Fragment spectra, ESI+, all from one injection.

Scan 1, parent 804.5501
(57.071, 8)(C4H9+) (67.055, 13)(C5H7+) (71.073, 7) (79.055, 9)(C6H7+) (81.070, 10)(C6H9+) (86.097, 48)(C5H12N+) (91.055, 10)(C7H7+) (93.070, 8)(C7H9+) (95.086, 9)(C7H11+) (125.000, 22) (146.982, 19)(C2H5NaO4P+) (184.073, 100) (385.273, 10) (621.483, 8)
Annotation: Tentative composition C44H80NNaO8P+. Likely class: Glycerophospholipids. Estimated probability 0.88. Eluted at 268 s.

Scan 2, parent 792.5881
(57.071, 8)(C4H9+) (60.081, 6)(C3H10N+) (71.073, 7) (71.086, 5)(C5H11+) (86.097, 47)(C5H12N+) (125.000, 22)(C2H6O4P+) (146.982, 11) (184.073, 100)(C5H15NO4P+) (733.513, 5)
Annotation: Probably PC O-38:6, C46H82NO7P, as [M+H]+. Estimated probability 0.89. Eluted at 272 s.

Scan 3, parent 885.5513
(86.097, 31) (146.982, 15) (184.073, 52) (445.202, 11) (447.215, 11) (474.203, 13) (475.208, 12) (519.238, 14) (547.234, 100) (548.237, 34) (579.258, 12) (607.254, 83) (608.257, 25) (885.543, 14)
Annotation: Small ions: 86.097 C5H12N+. Eluted at 274 s.

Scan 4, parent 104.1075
(56.050, 4)(C3H6N+ loss of C2H8O) (58.066, 17)(C3H8N+ loss of C2H6O) (59.061, 4) (60.045, 21)(C2H6NO+ loss of C3H8) (60.081, 26)(C3H10N+ loss of C2H4O) (61.011, 2) (69.034, 3) (74.061, 3)(C3H8NO+ loss of C2H6) (86.060, 4) (86.097, 3)(C5H12N+ loss of H2O) (87.044, 9) (102.092, 13) (102.128, 4) (104.107, 100)(precursor)
Annotation: Tentative composition C5H14NO+. May be an in-source fragment. Estimated probability 0.83. Eluted at 274 s.

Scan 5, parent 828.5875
(60.081, 6)(C3H10N+) (67.055, 6)(C5H7+) (71.073, 5) (81.070, 5)(C6H9+) (86.097, 36)(C5H12N+) (95.086, 4)(C7H11+) (120.966, 9) (125.000, 20) (146.982, 4)(C2H5NaO4P+) (164.008, 9)(C2H8NNaO4P+) (184.073, 100) (185.077, 5)
Annotation: Tentative composition C47H84NNaO7P+. Another ion of the same compound would help confirm this. Estimated probability 0.70. Eluted at 277 s.

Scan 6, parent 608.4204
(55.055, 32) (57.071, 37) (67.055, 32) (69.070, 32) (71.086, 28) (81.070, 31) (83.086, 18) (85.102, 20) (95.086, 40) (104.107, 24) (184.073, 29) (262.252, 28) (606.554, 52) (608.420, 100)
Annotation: Small ions: 104.107 C5H14NO+, 95.086 C7H11+, 85.102 C6H13+, 83.086 C6H11+, 81.070 C6H9+, 71.086 C5H11+, 69.070 C5H9+, 67.055 C5H7+, 57.071 C4H9+, 55.055 C4H7+. Eluted at 277 s.

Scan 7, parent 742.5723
(57.034, 6)(C3H5O+) (57.071, 24)(C4H9+) (60.081, 6)(C3H10N+) (71.073, 8) (71.086, 17)(C5H11+) (85.102, 9)(C6H13+) (86.097, 52)(C5H12N+) (125.000, 19) (146.982, 17)(C2H5NaO4P+) (184.073, 100) (537.524, 4)(C35H69O3+) (683.496, 14) (684.500, 4) (742.570, 9)(precursor)
Annotation: Tentative composition C40H82NNaO7P+. Estimated probability 0.53. Eluted at 279 s.

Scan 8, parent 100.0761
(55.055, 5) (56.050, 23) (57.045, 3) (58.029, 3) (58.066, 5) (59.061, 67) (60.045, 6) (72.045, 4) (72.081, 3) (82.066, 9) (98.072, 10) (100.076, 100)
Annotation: Composition C5H10NO+; not identified further. Eluted at 282 s.

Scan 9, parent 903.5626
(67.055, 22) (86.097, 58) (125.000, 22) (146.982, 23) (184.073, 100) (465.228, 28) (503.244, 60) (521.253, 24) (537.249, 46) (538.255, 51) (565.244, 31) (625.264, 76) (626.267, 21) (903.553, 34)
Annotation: Small ions: 86.097 C5H12N+, 67.055 C5H7+. Eluted at 284 s.

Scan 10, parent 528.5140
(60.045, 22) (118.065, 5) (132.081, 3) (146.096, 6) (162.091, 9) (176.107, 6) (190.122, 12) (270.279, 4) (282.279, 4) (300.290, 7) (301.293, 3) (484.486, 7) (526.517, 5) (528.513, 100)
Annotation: Candidate ion formulas, none certain: C36H66NO+, score 0.75. If right, neutral C36H65NO, [M+H]+. Under C36H66NO+: peaks explained: 484.486 C34H62N+, 282.279 C18H36NO+, 270.279 C17H36NO+, 190.122 C12H16NO+, 176.107 C11H14NO+, 162.091 C10H12NO+, 146.096 C10H12N+, 132.081 C9H10N+, 118.065 C8H8N+, 60.045 C2H6NO+. Eluted at 285 s.

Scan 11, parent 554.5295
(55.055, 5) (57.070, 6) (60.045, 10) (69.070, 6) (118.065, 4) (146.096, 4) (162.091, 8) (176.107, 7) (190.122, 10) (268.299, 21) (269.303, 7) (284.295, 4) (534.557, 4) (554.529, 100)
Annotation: Small ions: 146.096 C10H12N+, 118.065 C8H8N+, 69.070 C5H9+, 60.045 C2H6NO+, 57.070 C4H9+, 55.055 C4H7+. Eluted at 287 s.

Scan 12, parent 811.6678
(60.081, 6)(C3H10N+) (86.097, 31)(C5H12N+) (125.000, 20)(C2H6O4P+) (146.982, 4) (184.073, 100)(C5H15NO4P+) (185.077, 4)
Annotation: Probably SM 42:3;O2, C47H91N2O6P, as [M+H]+. Estimated probability 0.78. Eluted at 287 s.

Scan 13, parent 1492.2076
(125.000, 20)(C2H6O4P+) (184.073, 100)(C5H15NO4P+) (185.077, 4) (746.604, 20) (747.607, 7) (1492.202, 7)(precursor)
Annotation: A weak lead: PC O-34:1, C42H84NO7P, [2M+H]+. Another ion of the same compound would help confirm this. Estimated probability 0.61. Eluted at 289 s.

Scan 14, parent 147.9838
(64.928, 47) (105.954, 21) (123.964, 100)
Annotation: Reads as inorganic or metal-containing ion. Estimated probability 0.80. Eluted at 290 s.

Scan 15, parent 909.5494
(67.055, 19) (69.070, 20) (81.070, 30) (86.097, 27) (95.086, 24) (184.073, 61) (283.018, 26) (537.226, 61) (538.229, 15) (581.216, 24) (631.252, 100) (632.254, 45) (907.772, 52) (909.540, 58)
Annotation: Small ions: 95.086 C7H11+, 86.097 C5H12N+, 81.070 C6H9+, 69.070 C5H9+, 67.055 C5H7+. Eluted at 291 s.

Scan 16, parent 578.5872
(55.055, 30)(C4H7+) (57.071, 30)(C4H9+) (67.055, 27)(C5H7+) (69.070, 30)(C5H9+) (71.086, 19)(C5H11+) (81.070, 27)(C6H9+) (83.086, 19)(C6H11+) (95.086, 35)(C7H11+) (264.268, 57)(C18H34N+) (265.272, 48) (266.284, 100)(C18H36N+) (312.324, 28) (560.574, 22) (578.581, 18)
Annotation: Ion C38H76NO2+, likely [M+H]+ of C38H75NO2; structure open. Estimated probability 0.76. Eluted at 295 s.

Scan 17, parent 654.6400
(57.071, 21)(C4H9+) (60.045, 100)(C2H6NO+) (67.055, 20)(C5H7+) (71.086, 14)(C5H11+) (81.070, 29)(C6H9+) (88.022, 23) (95.086, 17)(C7H11+) (116.053, 41) (264.268, 35)(C18H34N+) (282.278, 32) (300.290, 21)(C18H38NO2+) (358.980, 37) (636.626, 51) (637.635, 23)
Annotation: A weak lead: Cer 41:0;O3, C41H83NO4, [M+H]+. Estimated probability 0.55. Eluted at 298 s.

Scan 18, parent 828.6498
(60.081, 6)(C3H10N+) (67.055, 5)(C5H7+) (71.074, 4) (81.070, 7)(C6H9+) (86.097, 34)(C5H12N+) (95.086, 7)(C7H11+) (120.966, 4) (125.000, 19)(C2H6O4P+) (184.073, 100)(C5H15NO4P+) (185.077, 5) (197.081, 11)(C10H13O4+)
Annotation: Ion C47H91NO8P+, likely [M+H]+ of C47H90NO8P; structure open. Likely class: Glycerophospholipids. A better scan would help confirm this. Estimated probability 0.89. Eluted at 298 s.

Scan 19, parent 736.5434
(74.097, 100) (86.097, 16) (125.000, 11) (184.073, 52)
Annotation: Small ions: 86.097 C5H12N+, 74.097 C4H12N+. Eluted at 299 s.

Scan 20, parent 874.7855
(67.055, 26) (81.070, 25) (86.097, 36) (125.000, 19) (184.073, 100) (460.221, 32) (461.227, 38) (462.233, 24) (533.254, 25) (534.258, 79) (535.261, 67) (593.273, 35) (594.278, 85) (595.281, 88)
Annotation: Small ions: 86.097 C5H12N+, 81.070 C6H9+, 67.055 C5H7+. Eluted at 304 s.

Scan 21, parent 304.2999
(58.066, 22)(C3H8N+) (67.055, 7)(C5H7+) (69.034, 5) (81.070, 12)(C6H9+) (91.055, 100)(C7H7+) (93.070, 10)(C7H9+) (95.086, 7)(C7H11+) (105.070, 4)(C8H9+) (113.060, 49) (167.994, 7) (212.237, 18)(C14H30N+ loss of C7H8) (304.299, 69)(precursor)
Annotation: [M]+ of C21H38N: Benzododecinium, CCCCCCCCCCCC[N+](C)(C)Cc1ccccc1, or an isomer much like it. Likely class: Benzene and substituted derivatives. A better scan would help confirm this. Estimated probability 0.91. Eluted at 305 s.
Structure candidates for C21H38N [M]+, most likely first: Benzododecinium, CCCCCCCCCCCC[N+](C)(C)Cc1ccccc1: 0.91; not listed: 0.09

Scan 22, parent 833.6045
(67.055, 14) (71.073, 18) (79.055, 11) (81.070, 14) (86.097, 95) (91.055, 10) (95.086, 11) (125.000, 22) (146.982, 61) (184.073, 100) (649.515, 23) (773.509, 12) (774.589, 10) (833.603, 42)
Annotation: Small ions: 95.086 C7H11+, 91.055 C7H7+, 86.097 C5H12N+, 81.070 C6H9+, 79.055 C6H7+, 67.055 C5H7+. Eluted at 307 s.

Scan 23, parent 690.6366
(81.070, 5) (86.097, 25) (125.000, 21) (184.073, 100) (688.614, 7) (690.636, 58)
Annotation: Small ions: 86.097 C5H12N+, 81.070 C6H9+. Eluted at 309 s.

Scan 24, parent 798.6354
(57.071, 4)(C4H9+) (60.081, 6)(C3H10N+) (71.073, 4) (86.097, 33)(C5H12N+) (125.000, 21)(C2H6O4P+) (184.073, 100)(C5H15NO4P+) (185.077, 7)
Annotation: Probably PC O-38:3, C46H88NO7P, as [M+H]+. A better scan would help confirm this. Estimated probability 0.86. Eluted at 310 s.

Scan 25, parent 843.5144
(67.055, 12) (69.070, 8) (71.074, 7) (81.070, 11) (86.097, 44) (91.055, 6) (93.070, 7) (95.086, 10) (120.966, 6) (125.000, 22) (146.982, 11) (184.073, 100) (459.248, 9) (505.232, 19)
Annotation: Small ions: 95.086 C7H11+, 93.070 C7H9+, 91.055 C7H7+, 86.097 C5H12N+, 81.070 C6H9+, 69.070 C5H9+, 67.055 C5H7+. Eluted at 312 s.

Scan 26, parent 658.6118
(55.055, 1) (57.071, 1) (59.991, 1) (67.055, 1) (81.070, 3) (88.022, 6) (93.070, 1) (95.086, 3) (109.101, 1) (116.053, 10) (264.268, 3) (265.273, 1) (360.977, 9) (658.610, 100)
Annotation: Tentative composition C41H81NNaO3+. Eluted at 313 s.

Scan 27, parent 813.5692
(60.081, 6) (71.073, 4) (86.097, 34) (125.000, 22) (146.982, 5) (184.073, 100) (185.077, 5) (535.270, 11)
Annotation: Small ions: 86.097 C5H12N+, 60.081 C3H10N+. Eluted at 314 s.

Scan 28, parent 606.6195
(55.055, 32)(C4H7+) (57.071, 33)(C4H9+) (67.055, 25)(C5H7+) (69.070, 29)(C5H9+) (81.070, 27)(C6H9+) (82.066, 19)(C5H8N+) (83.086, 16)(C6H11+) (95.086, 28)(C7H11+) (264.268, 59)(C18H34N+) (265.272, 46) (266.284, 100)(C18H36N+) (267.288, 16) (340.358, 24)(C22H46NO+) (588.607, 18)(C40H78NO+ loss of H2O)
Annotation: Ion C40H80NO2+, likely [M+H]+ of C40H79NO2; structure open. Estimated probability 0.73. Eluted at 317 s.
Structure candidates for C40H79NO2 [M+H]+, most likely first: N-[(E,2S,3R)-3-hydroxyoctadec-4-en-2-yl]docosanamide, CCCCCCCCCCCCCC=CC(O)C(C)NC(=O)CCCCCCCCCCCCCCCCCCCCC: 0.41; not listed: 0.59

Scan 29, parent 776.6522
(60.081, 6)(C3H10N+) (86.097, 32)(C5H12N+) (120.966, 4) (125.000, 21)(C2H6O4P+) (184.073, 100)(C5H15NO4P+) (185.077, 8)
Annotation: Probably PC O-36:0, C44H90NO7P, as [M+H]+. Estimated probability 0.75. Eluted at 317 s.

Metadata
Organism or sample type: Mus musculus
Instrument: Q Exactive Plus
This injection: intestine segment position: C; material: large intestine tissue; time: 10 days of treatment; health: acute Chagas disease (T. cruzi infected); treatment: carnitine
Title: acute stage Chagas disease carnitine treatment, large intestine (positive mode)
